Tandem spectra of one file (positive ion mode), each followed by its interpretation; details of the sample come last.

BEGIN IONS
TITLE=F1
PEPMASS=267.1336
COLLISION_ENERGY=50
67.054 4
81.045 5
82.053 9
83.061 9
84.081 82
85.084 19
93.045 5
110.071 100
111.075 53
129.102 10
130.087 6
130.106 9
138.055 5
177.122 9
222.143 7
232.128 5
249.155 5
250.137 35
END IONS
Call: Small ions: 138.055 C7H8NO2+, 129.102 C6H13N2O+, 110.071 C5H8N3+, 84.081 C5H10N+, 83.061 C4H7N2+. Often a marker: 110.071 (histidine immonium), 84.081 (lysine or pipecolate immonium); isomers are possible. No formula scored well. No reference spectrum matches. The spectrum may be mixed. Elutes at 12.4 min.

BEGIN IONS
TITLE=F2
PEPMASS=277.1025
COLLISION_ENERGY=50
56.049 6 C3H6N+
84.044 100 C4H6NO+ (C6H11NO6 lost)
102.055 15 C4H8NO2+ (C6H9NO5 lost)
130.050 22 C5H8NO3+ (C5H9NO4 lost)
148.060 13 C5H10NO4+ (C5H7NO3 lost)
195.076 3
241.082 7 C10H13N2O5+ (2 H2O lost)
END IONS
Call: [M+H]+ of C10H16N2O7; a weak lead is Glu-glu, NC(CCC(=O)O)C(=O)NC(CCC(=O)O)C(=O)O or something close to it. Class: Carboxylic acids and derivatives. Elutes at 12.4 min.
Ranked candidates for C10H16N2O7 [M+H]+: Glu-glu, NC(CCC(=O)O)C(=O)NC(CCC(=O)O)C(=O)O (0.70); .gamma.-Glutamyl-L-glutamic Acid, NC(CCC(=O)NC(CCC(=O)O)C(=O)O)C(=O)O (0.07); none of these (0.23)

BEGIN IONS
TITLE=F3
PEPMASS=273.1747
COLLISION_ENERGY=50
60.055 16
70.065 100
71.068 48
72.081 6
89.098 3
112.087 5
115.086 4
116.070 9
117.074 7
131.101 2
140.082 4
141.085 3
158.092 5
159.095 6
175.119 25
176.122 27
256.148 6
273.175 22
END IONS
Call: C11H22N5O3+; most likely C11H21N5O3 as [M+H]+. No structure assigned. Class: Carboxylic acids and derivatives. What was isolated is the M+1 isotope of that ion. Elutes at 12.4 min.

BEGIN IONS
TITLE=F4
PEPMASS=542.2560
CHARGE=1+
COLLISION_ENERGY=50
70.065 100 C4H8N+
84.081 31 C5H10N+
86.060 22 C4H8NO+
110.071 23 C5H8N3+
END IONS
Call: Tentative composition C22H36N7O9+. This spectrum alone may not be enough to confirm it. Elutes at 12.4 min.

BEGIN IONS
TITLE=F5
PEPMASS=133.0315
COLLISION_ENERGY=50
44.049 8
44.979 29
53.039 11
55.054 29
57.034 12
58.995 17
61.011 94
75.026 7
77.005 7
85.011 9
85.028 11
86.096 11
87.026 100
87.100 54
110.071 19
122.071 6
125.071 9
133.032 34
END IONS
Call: Losses from the precursor: CH2O2 to 87.026. Small ions: 85.028 C4H5O2+, 57.034 C3H5O+, 55.054 C4H7+, 53.039 C4H5+. No formula scored well. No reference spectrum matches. The spectrum may be mixed. Elutes at 12.4 min.

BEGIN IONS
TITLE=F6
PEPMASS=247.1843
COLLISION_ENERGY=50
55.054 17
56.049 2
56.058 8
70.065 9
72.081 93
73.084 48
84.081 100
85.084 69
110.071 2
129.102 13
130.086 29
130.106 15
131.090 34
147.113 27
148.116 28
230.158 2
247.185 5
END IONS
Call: C11H24N3O3+; most likely C11H23N3O3 as [M+H]+. No structure assigned. Class: Carboxylic acids and derivatives. What was isolated is the M+1 isotope of that ion. Elutes at 12.5 min.

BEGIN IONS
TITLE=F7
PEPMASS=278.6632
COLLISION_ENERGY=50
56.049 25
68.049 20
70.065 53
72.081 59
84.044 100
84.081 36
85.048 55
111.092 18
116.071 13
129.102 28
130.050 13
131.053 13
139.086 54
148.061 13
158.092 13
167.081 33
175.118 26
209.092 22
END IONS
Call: Small ions: 72.081 C4H10N+, 70.065 C4H8N+, 68.049 C4H6N+, 56.049 C3H6N+. Often a marker: 70.065 (proline immonium); isomers are possible. No formula scored well. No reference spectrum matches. Elutes at 12.4 min.

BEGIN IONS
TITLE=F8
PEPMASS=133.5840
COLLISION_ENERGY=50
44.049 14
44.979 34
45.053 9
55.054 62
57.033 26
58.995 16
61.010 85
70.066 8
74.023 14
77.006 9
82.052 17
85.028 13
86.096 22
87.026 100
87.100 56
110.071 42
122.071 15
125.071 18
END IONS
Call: No formula scored well. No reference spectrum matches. The spectrum may be mixed. Elutes at 12.4 min.

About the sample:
Acquired on: Thermo Orbitrap Exploris 240
Run type: pooled QC
Run details: material: Bacterial cells
Study: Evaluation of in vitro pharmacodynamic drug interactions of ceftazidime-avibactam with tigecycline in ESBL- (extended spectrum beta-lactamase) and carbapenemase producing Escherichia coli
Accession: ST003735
